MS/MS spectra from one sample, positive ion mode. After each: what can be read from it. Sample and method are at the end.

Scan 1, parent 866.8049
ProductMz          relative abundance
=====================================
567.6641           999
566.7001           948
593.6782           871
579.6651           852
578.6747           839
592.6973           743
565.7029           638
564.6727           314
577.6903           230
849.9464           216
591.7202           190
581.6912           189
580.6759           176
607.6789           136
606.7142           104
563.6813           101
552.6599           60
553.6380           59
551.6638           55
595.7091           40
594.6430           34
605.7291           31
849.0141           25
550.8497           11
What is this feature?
Ion formula probably C54H106NO6+. The selected precursor is its M+2 isotope peak. Retention time: 4298 s.

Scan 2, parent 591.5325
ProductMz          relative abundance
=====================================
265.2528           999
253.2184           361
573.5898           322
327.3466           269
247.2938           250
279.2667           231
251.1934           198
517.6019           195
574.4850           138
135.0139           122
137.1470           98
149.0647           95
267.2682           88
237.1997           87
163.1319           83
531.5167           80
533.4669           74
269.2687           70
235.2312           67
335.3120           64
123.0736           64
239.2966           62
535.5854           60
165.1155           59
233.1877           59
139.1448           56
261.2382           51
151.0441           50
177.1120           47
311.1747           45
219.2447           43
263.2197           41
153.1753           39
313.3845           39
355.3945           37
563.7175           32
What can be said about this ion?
Ion formula probably C38H71O4+. Retention time: 4301 s.

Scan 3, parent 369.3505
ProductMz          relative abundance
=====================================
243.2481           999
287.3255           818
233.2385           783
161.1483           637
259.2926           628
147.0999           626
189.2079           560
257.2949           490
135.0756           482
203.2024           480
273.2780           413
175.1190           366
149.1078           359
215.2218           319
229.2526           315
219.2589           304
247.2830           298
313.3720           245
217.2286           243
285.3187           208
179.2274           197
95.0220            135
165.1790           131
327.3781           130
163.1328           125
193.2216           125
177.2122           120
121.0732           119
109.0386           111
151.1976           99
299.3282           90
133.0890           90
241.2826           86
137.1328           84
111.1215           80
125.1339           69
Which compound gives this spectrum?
Ion formula C27H45+; adduct and structure open. This scan alone may not settle the call. Some main peaks are unassigned, so the spectrum may be mixed. Retention time: 4306 s.

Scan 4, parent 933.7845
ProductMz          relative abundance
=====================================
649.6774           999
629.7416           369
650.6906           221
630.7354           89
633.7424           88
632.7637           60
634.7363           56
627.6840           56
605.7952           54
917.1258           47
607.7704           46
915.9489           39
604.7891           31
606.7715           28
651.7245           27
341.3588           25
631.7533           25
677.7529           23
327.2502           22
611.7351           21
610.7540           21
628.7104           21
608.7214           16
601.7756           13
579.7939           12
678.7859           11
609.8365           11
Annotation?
Ion formula C59H106NaO6+; adduct and structure open. Another ion of the same compound would help confirm this. Retention time: 4310 s.

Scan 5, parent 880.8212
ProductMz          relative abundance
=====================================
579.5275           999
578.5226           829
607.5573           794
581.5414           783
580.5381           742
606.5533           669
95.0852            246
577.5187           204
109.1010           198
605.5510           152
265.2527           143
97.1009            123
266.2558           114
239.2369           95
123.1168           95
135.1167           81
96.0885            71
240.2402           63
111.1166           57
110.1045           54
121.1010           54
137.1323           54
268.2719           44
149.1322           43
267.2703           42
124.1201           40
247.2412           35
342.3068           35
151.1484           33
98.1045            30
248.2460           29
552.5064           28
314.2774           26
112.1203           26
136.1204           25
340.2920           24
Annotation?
Small ions: 137.1323 C10H17+, 135.1167 C10H15+, 123.1168 C9H15+, 121.1010 C9H13+, 111.1166 C8H15+, 109.1010 C8H13+, 97.1009 C7H13+, 95.0852 C7H11+. Formula: undetermined. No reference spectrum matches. Retention time: 4313 s.

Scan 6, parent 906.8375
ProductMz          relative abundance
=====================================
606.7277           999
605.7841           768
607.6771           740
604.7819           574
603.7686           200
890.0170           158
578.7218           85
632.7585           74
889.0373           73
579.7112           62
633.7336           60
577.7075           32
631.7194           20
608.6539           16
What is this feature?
Ion formula probably C57H110NO6+. The selected precursor is its M+2 isotope peak. Retention time: 4314 s.

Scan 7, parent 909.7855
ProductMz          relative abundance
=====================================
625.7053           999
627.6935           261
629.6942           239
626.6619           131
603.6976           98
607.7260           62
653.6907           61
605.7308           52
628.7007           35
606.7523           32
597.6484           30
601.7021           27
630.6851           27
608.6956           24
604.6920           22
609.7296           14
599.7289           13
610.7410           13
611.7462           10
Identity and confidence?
Ion formula C57H106NaO6+; adduct and structure open. This scan alone may not settle the call. Retention time: 4327 s.

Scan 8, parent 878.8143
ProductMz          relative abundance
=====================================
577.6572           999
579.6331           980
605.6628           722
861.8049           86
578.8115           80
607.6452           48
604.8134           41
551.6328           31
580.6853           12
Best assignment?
Ion formula probably C55H108NO6+. Retention time: 4331 s.

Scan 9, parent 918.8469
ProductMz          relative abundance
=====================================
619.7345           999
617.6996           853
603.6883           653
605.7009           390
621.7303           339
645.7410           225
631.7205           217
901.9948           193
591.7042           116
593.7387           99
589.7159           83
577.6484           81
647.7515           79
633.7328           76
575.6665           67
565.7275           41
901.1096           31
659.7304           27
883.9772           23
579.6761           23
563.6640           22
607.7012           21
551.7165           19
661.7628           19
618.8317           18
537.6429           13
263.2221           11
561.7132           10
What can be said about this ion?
Ion formula probably C58H112NO6+. Retention time: 4341 s.

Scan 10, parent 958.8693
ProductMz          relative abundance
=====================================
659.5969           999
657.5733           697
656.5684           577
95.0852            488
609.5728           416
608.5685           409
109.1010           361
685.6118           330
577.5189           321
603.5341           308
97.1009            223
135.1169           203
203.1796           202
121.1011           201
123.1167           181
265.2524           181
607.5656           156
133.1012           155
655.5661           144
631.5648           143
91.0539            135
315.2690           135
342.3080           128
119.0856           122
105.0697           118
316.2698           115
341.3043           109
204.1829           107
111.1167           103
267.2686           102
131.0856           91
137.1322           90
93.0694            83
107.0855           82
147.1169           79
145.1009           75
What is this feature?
Ion formula probably C61H114NO6+. Retention time: 4345 s.

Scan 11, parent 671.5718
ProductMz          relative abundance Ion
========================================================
671.5712           999                C45H76NaO2+ (precursor)
303.2292           944                C18H32NaO2+
369.3514           164                C27H45+
95.0853            59                 C7H11+
147.1167           57                 C11H15+
161.1323           53                 C12H17+
658.1964           45
109.1003           39                 C8H13+
373.8904           36
107.0865           34
243.7667           34
277.7740           31
220.9894           31
What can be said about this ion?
Tentatively the lipid CE 18:2 (C45H76O2, [M+Na]+). Retention time: 4370 s.

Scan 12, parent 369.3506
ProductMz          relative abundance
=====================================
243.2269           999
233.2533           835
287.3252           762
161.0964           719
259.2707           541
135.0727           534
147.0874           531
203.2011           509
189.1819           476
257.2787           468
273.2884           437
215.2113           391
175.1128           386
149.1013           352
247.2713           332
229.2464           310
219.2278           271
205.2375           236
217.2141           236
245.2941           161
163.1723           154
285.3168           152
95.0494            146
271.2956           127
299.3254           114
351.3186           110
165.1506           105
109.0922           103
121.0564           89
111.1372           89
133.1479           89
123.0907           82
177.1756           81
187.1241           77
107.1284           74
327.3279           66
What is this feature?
Ion formula C27H45+; adduct and structure open. This scan alone may not settle the call. Some main peaks are unassigned, so the spectrum may be mixed. Retention time: 4373 s.

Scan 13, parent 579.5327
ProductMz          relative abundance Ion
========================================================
579.5331           999                C37H71O4+ (precursor)
95.0852            736                C7H11+
109.1010           482                C8H13+
97.1009            312                C7H13+
123.1167           281                C9H15+
239.2366           172                C16H31O+
111.1167           152                C8H15+
137.1325           125                C10H17+
135.1171           109                C10H15+
121.1011           74                 C9H13+
267.2696           57
221.2263           52                 C16H29+
265.2517           50                 C18H33O+
149.1328           45                 C11H17+
266.2563           45
165.1640           42                 C12H21+
110.1046           41
98.1045            38
96.0888            37
151.1483           37                 C11H19+
125.1325           32                 C9H17+
309.9886           31
247.2444           30
428.1635           28
136.1201           28
293.9738           27
283.8736           24
284.1337           24
95.0564            23
117.1063           21
420.4840           20
112.0598           19
What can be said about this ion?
Ion formula probably C37H71O4+. Retention time: 4376 s.

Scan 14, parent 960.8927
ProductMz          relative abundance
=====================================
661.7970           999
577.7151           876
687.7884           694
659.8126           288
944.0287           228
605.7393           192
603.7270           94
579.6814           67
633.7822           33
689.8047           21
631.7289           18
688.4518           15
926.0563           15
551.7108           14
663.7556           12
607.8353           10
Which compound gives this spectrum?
Ion formula probably C61H118NO6+. Retention time: 4386 s.

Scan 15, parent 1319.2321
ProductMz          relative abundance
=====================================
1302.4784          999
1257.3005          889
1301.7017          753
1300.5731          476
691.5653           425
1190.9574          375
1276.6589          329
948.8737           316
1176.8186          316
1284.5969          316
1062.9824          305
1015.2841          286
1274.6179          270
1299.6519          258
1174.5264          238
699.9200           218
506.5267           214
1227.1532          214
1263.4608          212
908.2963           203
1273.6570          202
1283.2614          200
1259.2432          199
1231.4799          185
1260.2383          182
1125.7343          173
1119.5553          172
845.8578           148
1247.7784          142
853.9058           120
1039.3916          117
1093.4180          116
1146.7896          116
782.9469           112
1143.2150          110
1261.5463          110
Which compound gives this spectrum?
Ion formula C90H160NO4+; adduct and structure open. Another ion of the same compound would help confirm this. Retention time: 4401 s.

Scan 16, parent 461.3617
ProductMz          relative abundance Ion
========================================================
149.0232           999                C8H5O3+
95.0852            76                 C7H11+
437.1069           62
246.2676           53
383.9966           51
109.1022           45
219.1838           44
282.0590           42
123.0788           41
118.9472           41
174.9515           39
Which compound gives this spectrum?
Ion formula probably C29H49O4+. Likely class: Benzene and substituted derivatives. Retention time: 4419 s.
Candidates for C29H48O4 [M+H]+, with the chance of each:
1-O-decyl 2-O-undecyl benzene-1,2-dicarboxylate, CCCCCCCCCCCOC(=O)c1ccccc1C(=O)OCCCCCCCCCC, p=17%
1-O-decyl 2-O-(9-methyldecyl) benzene-1,2-dicarboxylate, CCCCCCCCCCOC(=O)c1ccccc1C(=O)OCCCCCCCCC(C)C, p=6%
1-O-hexadecyl 2-O-(3-methylbutyl) benzene-1,2-dicarboxylate, CCCCCCCCCCCCCCCCOC(=O)c1ccccc1C(=O)OCCC(C)C, p=4%
2-O-(8-methylnonyl) 1-O-undecyl benzene-1,2-dicarboxylate, CCCCCCCCCCCOC(=O)c1ccccc1C(=O)OCCCCCCCC(C)C, p=4%
CCCCCCCCCCCCCCOC(=O)c1ccccc1C(=O)OC(C)CCC(C)C, p=4%
something else, p=65%

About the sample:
Source: Papio anubis
Instrument: LTQ Orbitrap Velos (Thermo Scientific)
Material: fetal cardiac tissue
Title: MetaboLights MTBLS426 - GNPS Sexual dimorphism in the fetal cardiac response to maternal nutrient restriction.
Keywords: Papio anubis
Accession: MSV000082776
